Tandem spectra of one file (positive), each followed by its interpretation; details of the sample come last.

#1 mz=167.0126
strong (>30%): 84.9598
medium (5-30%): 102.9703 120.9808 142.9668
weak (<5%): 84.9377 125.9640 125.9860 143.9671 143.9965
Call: Reads as inorganic or metal-containing ion. (p = 0.80). Elutes at 4.8 min.

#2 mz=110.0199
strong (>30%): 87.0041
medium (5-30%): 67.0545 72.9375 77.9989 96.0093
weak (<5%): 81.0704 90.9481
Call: Reads as magnesium adduct ion (MgC2H4N3O+). This scan alone may not settle the call. (p = 0.90). Elutes at 4.8 min.

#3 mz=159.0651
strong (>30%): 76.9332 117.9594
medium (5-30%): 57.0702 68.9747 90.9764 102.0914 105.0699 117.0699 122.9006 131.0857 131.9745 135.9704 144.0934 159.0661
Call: Reads as inorganic or metal-containing ion. This scan alone may not settle the call. (p = 0.78). Elutes at 4.9 min.

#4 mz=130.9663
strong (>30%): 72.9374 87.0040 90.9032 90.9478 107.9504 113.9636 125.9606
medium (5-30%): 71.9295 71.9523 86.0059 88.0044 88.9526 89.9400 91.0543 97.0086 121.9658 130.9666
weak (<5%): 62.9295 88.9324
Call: Reads as inorganic or metal-containing ion. (p = 0.80). Elutes at 4.9 min.

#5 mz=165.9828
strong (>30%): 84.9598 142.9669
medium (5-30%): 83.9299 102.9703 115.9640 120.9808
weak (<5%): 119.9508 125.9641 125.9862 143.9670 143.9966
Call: Reads as inorganic or metal-containing ion. (p = 0.80). Elutes at 4.9 min.

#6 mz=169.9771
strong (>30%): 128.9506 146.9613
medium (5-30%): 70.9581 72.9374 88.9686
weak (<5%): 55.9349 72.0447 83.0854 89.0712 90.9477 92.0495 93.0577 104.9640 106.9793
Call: Reads as inorganic or metal-containing ion. (p = 0.80). Elutes at 5.0 min.

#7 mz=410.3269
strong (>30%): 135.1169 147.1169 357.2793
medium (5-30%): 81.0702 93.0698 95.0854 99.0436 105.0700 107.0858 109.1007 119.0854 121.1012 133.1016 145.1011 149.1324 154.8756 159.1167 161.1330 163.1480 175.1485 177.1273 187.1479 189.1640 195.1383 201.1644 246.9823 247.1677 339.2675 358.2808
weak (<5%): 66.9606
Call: Likely Deoxycholic acid, CC(CCC(=O)O)C1CCC2C3CCC4CC(O)CCC4(C)C3CC(O)C12C or a close isomer (C24H40O4, [M+NH4]+). Class: Steroids and steroid derivatives. (p = 0.81). Elutes at 5.1 min.
Fragment ions: 81.0702: C6H9+; 93.0698: C7H9+; 95.0854: C7H11+; 99.0436: C5H7O2+; 105.0700: C8H9+; 107.0858: C8H11+; 109.1007: C8H13+; 119.0854: C9H11+; 121.1012: C9H13+; 133.1016: C10H13+; 135.1169: C10H15+; 145.1011: C11H13+; 147.1169: C11H15+; 149.1324: C11H17+; 159.1167: C12H15+; 161.1330: C12H17+; 163.1480: C12H19+; 175.1485: C13H19+; 177.1273: C12H17O+; 187.1479: C14H19+; 189.1640: C14H21+; 195.1383: C12H19O2+; 201.1644: C15H21+; 339.2675: C24H35O+ loss of H9NO3; 357.2793: C24H37O2+ loss of 2 H2O + NH3
Chance of each structure for C24H40O4 [M+NH4]+: Deoxycholic acid, CC(CCC(=O)O)C1CCC2C3CCC4CC(O)CCC4(C)C3CC(O)C12C 0.39; Hyodeoxycholic acid, CC(CCC(=O)O)C1CCC2C3CC(O)C4CC(O)CCC4(C)C3CCC12C 0.08; ChenoDeoxyCholic acid, CC(CCC(=O)O)C1CCC2C3C(O)CC4CC(O)CCC4(C)C3CCC12C 0.08; CC(CCC(=O)O)C1CCC2C3CCC4CC(O)CCC4(C)C3C(O)CC12C 0.04; 11beta,12beta-Dihydroxy-5beta-cholan-24-oic Acid, CC(CCC(=O)O)C1CCC2C3CCC4CCCCC4(C)C3C(O)C(O)C12C 0.04; not listed 0.37

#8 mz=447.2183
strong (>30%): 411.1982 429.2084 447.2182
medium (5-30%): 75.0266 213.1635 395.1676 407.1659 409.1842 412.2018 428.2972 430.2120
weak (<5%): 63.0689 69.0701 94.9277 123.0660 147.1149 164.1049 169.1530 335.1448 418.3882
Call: Tentative composition C28H31O5+. May be an in-source fragment. Elutes at 5.1 min.

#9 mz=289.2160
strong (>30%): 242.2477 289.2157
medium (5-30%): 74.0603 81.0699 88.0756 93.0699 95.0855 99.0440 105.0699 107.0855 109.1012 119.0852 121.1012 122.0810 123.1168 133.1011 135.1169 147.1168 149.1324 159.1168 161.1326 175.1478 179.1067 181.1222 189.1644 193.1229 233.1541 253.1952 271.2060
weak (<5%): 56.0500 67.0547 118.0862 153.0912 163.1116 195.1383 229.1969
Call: Composition C19H29O2+; not identified further. (p = 1.00). Elutes at 5.1 min.
Fragment ions: 67.0547: C5H7+; 81.0699: C6H9+; 93.0699: C7H9+ loss of C12H20O2; 95.0855: C7H11+ loss of C12H18O2; 99.0440: C5H7O2+ loss of C14H22; 105.0699: C8H9+ loss of C11H20O2; 107.0855: C8H11+ loss of C11H18O2; 109.1012: C8H13+ loss of C11H16O2; 119.0852: C9H11+ loss of C10H18O2; 121.1012: C9H13+ loss of C10H16O2; 123.1168: C9H15+ loss of C10H14O2; 133.1011: C10H13+ loss of C9H16O2; 135.1169: C10H15+ loss of C9H14O2; 147.1168: C11H15+ loss of C8H14O2; 149.1324: C11H17+ loss of C8H12O2; 153.0912: C9H13O2+ loss of C10H16; 159.1168: C12H15+ loss of C7H14O2; 161.1326: C12H17+ loss of C7H12O2; 163.1116: C11H15O+ loss of C8H14O; 175.1478: C13H19+ loss of C6H10O2; 179.1067: C11H15O2+ loss of C8H14; 181.1222: C11H17O2+ loss of C8H12; 189.1644: C14H21+ loss of C5H8O2; 193.1229: C12H17O2+ loss of C7H12; 195.1383: C12H19O2+ loss of C7H10; 233.1541: C15H21O2+ loss of C4H8; 253.1952: C19H25+ loss of 2 H2O; 271.2060: C19H27O+ loss of H2O; 289.2157: C19H29O2+ precursor

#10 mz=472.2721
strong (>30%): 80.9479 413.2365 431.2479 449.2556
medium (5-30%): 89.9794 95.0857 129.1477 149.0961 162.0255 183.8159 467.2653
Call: Small ions: 149.0961 C10H13O+, 95.0857 C7H11+. Elutes at 5.2 min.

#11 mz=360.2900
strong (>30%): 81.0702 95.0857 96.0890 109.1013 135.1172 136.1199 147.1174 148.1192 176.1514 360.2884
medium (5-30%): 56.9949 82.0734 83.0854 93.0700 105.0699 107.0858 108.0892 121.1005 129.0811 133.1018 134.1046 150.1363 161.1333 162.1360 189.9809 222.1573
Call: Tentative composition C23H38NO2+. (p = 0.72). Elutes at 5.2 min.
Fragment ions: 81.0702: C6H9+; 83.0854: C6H11+; 93.0700: C7H9+; 95.0857: C7H11+; 105.0699: C8H9+; 107.0858: C8H11+; 109.1013: C8H13+; 121.1005: C9H13+; 133.1018: C10H13+; 135.1172: C10H15+; 147.1174: C11H15+; 161.1333: C12H17+ loss of C11H21NO2; 360.2884: C23H38NO2+ precursor

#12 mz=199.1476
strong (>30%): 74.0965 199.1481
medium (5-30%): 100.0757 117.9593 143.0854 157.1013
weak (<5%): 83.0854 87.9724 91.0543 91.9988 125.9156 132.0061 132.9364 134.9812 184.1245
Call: Tentative composition C15H19+. May be an in-source fragment. Elutes at 5.2 min.

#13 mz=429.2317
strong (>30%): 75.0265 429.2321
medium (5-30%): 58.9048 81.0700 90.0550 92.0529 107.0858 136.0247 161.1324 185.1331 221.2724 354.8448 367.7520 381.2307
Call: Tentative composition C23H33N4O2S+. (p = 0.56). Elutes at 5.3 min.
Fragment ions: 75.0265: C3H7S+; 81.0700: C6H9+; 90.0550: C3H8NO2+; 92.0529: C3H10NS+; 107.0858: C8H11+; 161.1324: C12H17+; 185.1331: C14H17+; 429.2321: C23H33N4O2S+ precursor

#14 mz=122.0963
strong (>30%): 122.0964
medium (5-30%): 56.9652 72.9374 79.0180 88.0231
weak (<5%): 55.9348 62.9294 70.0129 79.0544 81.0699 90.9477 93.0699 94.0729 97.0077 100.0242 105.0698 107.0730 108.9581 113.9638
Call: Composition C8H12N+; not identified further. This scan alone may not settle the call. Elutes at 5.3 min.

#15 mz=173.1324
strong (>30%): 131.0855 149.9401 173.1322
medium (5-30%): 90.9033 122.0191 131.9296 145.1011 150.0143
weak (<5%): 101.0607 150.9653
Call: Tentative composition C13H17+. Elutes at 5.3 min.

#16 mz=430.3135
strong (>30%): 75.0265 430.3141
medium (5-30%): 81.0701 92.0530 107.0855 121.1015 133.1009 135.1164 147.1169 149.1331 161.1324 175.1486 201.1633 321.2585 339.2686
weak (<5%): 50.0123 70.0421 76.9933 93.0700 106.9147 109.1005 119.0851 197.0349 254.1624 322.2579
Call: C27H44NOS+; most likely C27H47NO3S as [M+H-2H2O]+. No structure assigned. (p = 0.79). Elutes at 5.3 min.
Fragment ions: 75.0265: C3H7S+; 81.0701: C6H9+; 92.0530: C3H10NS+; 93.0700: C7H9+; 107.0855: C8H11+; 119.0851: C9H11+; 121.1015: C9H13+; 133.1009: C10H13+; 135.1164: C10H15+; 147.1169: C11H15+; 149.1331: C11H17+; 161.1324: C12H17+; 175.1486: C13H19+; 201.1633: C15H21+; 321.2585: C24H33+ loss of C3H11NOS; 339.2686: C24H35O+ loss of C3H9NS; 430.3141: C27H44NOS+ precursor
Chance of each structure for C27H47NO3S [M+H-2H2O]+: CSCCNC(=O)CCC(C)C1CCC2C3C(O)CC4CC(O)CCC4(C)C3CCC12C 0.24; CSCCNC(=O)CCC(C)C1CCC2C3CC(O)C4CC(O)CCC4(C)C3CCC12C (in silico) 0.11; CSCCNC(=O)CCC(C)C1CCC2C3CCC4CC(O)CCC4(C)C3CC(O)C12C 0.04; not listed 0.61

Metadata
Species: Rattus
Mass spectrometer: Q Exactive
Preparation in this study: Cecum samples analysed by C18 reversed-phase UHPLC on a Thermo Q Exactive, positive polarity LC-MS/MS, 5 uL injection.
Material: cecum
Method: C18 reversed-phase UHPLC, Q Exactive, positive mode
Data set: SEED - Rat Cecum
